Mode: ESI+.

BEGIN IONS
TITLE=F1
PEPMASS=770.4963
146.9818 8
184.0737 100
541.3886 9
587.4308 8
665.3790 12
666.3816 5
711.4229 4 C38H64O10P+
724.4529 16
725.4553 6
770.4970 5 precursor
END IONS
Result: Likely the lipid PS 35:4 (C41H72NO10P, [M+H]+). (p = 0.76). Elutes at 534 s.

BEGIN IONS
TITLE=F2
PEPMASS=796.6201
146.9817 51 C2H5NaO4P+
184.0737 100
591.5710 24
613.4470 18
613.4720 15
735.5297 17
737.4461 21
737.5464 92 C41H79NaO7P+
738.5494 48
796.6212 84 precursor
END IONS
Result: Tentative composition C44H88NNaO7P+. Likely class: Glycerophospholipids. (p = 0.80). Elutes at 540 s.

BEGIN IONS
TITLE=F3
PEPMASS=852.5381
146.9822 36
184.0734 100
246.0868 19
633.3560 18 C35H54O8P+
667.4896 27
791.4827 35
792.4834 15
793.4705 20 C43H70O11P+
795.4838 20 C43H72O11P+
850.5546 27
END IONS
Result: Tentative composition C46H79NO11P+. (p = 0.56). Elutes at 570 s.

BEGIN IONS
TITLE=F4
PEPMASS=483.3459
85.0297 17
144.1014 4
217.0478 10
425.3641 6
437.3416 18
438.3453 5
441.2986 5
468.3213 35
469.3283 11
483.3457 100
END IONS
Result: Losses from the precursor: C3H6 to 441.2986, CH2O2 to 437.3416. Elutes at 605 s.

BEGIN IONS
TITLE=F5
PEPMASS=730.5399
184.0739 19
296.2958 22 C19H38NO+
297.3003 5
337.2739 100 C21H37O3+
338.2782 25
339.2861 5
END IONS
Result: [M+H]+ of C40H76NO8P; a weak lead is CCCCCC=CCC=CCCCCCCCC(=O)OCC(O)COP(=O)(O)OCCNC(=O)CCCCCCCCCCCCCCCC or something close to it. Likely class: Glycerophospholipids. (p = 0.61). Elutes at 610 s.
Candidates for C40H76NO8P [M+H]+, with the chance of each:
CCCCCC=CCC=CCCCCCCCC(=O)OCC(O)COP(=O)(O)OCCNC(=O)CCCCCCCCCCCCCCCC (0.61)
other (0.39)

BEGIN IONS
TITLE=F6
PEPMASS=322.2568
98.0081 4
99.0143 5
112.0216 11 C5H6NS+
126.0378 5 C6H8NS+
140.0538 4 C7H10NS+
154.0692 3 C8H12NS+
168.0864 5
182.0990 4
224.1496 4
322.2571 100 precursor
END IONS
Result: Likely formula C20H35NS ([M+H]+, ion C20H36NS+). (p = 0.86). Elutes at 611 s.
Candidates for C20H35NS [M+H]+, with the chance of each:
CCCCCCCCC=CCCCCCCCc1nccs1 (in silico) (0.20)
other (0.80)

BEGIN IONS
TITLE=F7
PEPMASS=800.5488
184.0737 100
185.0764 6
246.0862 6
341.3061 18 C21H41O3+
342.3111 5
559.4387 5 C35H59O5+
625.5193 16
626.5219 9
710.4393 7
798.5613 6
END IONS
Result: Tentative composition C43H79NO10P+. (p = 0.59). Elutes at 612 s.

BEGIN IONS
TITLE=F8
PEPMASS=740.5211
184.0744 15
304.2611 29 C18H35NNaO+
339.2907 22 C21H39O3+
402.2385 100 C18H38NNaO5P+
403.2426 25
459.2515 21 C23H40O7P+
596.4774 18 C33H68NNaO4P+
597.4836 39
598.4920 11
740.5211 19 precursor
END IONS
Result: Tentative composition C39H76NNaO8P+. (p = 0.56). Elutes at 633 s.
Candidates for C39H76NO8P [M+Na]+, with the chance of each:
CCCCCCCCC=CCCCCCCCC(=O)OCC(O)COP(=O)(O)OCCNC(=O)CCCCCCCCCCCCCCC (0.26)
CCCCCCCCCCCCCCC=COCC(COP(=O)(O)OCCNC(=O)CCCCCCCCCCCCCCC)OC(C)=O (0.06)
CCCCCCCCCCCCCCCC=CC(=O)OC(CO)COP(=O)(O)OC(CN)C(=O)CCCCCCCCCCCCCCC (0.05)
CCCCCCCCCCCCC=COCC(COP(=O)(O)OCCNC(=O)CCCCCCCCCCCCCCC)OC(=O)CCC (0.04)
other (0.59)

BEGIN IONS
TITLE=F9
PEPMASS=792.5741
146.9834 6
184.0736 100
185.0764 10
246.0869 7
332.2921 9
430.2712 40 C22H41NO5P+
431.2740 7
481.2347 9
790.5385 9
792.5799 5 precursor
END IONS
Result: Tentative composition C42H83NO10P+. Likely class: Glycerophospholipids. (p = 0.54). Elutes at 635 s.

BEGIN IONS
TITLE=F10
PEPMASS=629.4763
291.1944 11 C16H28NaO3+
292.1985 3
293.2119 2 C18H29O3+
319.2250 7 C18H32NaO3+
339.2875 3 C19H40NaO3+
347.2172 2
375.2468 3
376.2576 2
627.4605 3
629.4767 100 precursor
END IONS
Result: Tentative composition C37H66NaO6+. Elutes at 639 s.

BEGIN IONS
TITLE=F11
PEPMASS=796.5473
146.9827 8
184.0738 100
185.0755 10
246.0862 10
310.3098 26 C20H40NO+
387.2895 81 C25H39O3+
388.2930 22
611.4690 11 C39H63O5+
613.4813 9
735.4531 10
END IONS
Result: Tentatively the lipid PS O-38:5 (C44H78NO9P, [M+H]+). (p = 0.67). Elutes at 641 s.

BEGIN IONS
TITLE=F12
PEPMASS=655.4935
144.0813 3
317.2101 22 C18H30NaO3+
318.2107 3
319.2196 3
373.2363 9 C21H34NaO4+
653.4761 4
655.4913 100 precursor
END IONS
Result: Tentative composition C39H68NaO6+. Elutes at 650 s.

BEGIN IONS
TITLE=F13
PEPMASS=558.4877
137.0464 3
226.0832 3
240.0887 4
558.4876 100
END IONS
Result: The ion is C34H65NNaO3+. Another ion of the same compound would help confirm this. Elutes at 651 s.

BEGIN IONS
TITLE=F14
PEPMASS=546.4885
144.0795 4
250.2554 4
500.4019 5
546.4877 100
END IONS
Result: The ion is C33H65NNaO3+. Another ion of the same compound would help confirm this. Elutes at 663 s.

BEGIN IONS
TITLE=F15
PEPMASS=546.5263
250.2511 11
262.2534 100 C18H32N+
263.2569 20
264.2679 15
280.2642 14 C18H34NO+
END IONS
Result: Tentatively the lipid Cer 36:2;O2 (C36H69NO3, [M+H-H2O]+). (p = 0.62). Elutes at 686 s.

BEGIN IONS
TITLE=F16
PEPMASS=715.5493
195.1024 6 C11H15O3+
489.3564 8 C29H46N4NaO+
521.4564 9 C32H58N4Na+
573.4987 6
712.4731 5
715.5507 100 precursor
END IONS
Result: Tentative composition C43H72N4NaO3+. (p = 0.84). Elutes at 732 s.

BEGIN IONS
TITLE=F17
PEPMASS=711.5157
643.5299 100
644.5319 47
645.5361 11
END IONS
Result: Tentative formulas, best first: C41H76O5PS+ (score 0.11, explains 88%). Elutes at 752 s.

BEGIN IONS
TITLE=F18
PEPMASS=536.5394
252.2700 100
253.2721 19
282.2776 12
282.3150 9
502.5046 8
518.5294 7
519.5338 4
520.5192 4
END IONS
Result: Tentative formulas, best first: C35H70NO2+ (score 0.71, explains 45%). If C35H70NO2+: peaks explained: 518.5294 C35H68NO+, 282.3150 C19H40N+, 252.2700 C17H34N+. Elutes at 753 s.

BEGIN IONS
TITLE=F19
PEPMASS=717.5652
195.1002 6 C9H16NaO3+
282.2262 4
439.3423 6
461.3263 17 C26H46NaO5+
462.3270 5
489.3532 6
523.4729 6
573.4905 5 C37H65O4+
715.5559 4
717.5670 100 precursor
END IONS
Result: Tentative composition C42H78NaO7+. Elutes at 775 s.

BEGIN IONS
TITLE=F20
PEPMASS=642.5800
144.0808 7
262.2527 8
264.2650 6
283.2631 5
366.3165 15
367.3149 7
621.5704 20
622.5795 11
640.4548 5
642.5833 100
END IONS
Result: The ion is C40H77NNaO3+. Another ion of the same compound would help confirm this. Elutes at 777 s.

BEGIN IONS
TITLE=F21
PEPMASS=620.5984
144.0819 17 C10H10N+
236.2379 100 C16H30N+
237.2400 21
250.2537 24 C17H32N+
254.2486 18 C16H32NO+
264.2679 24 C18H34N+
540.0084 39
558.0156 19
602.5872 20 C40H76NO2+
617.5725 42
END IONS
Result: Tentatively the lipid Cer 40:2;O2 (C40H77NO3, [M+H]+). (p = 0.51). Elutes at 778 s.

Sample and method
Source given for the study: food metagenome
Mass spectrometer: maXis
Preparation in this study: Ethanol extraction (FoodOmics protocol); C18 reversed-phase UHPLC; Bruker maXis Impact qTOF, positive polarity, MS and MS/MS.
Run details: extract: ethanol; method: C18 reversed-phase UHPLC, maXis Impact, positive mode; material: beef
Project: Sytem wide MS class 2018 FoodOmics - Full
Keywords: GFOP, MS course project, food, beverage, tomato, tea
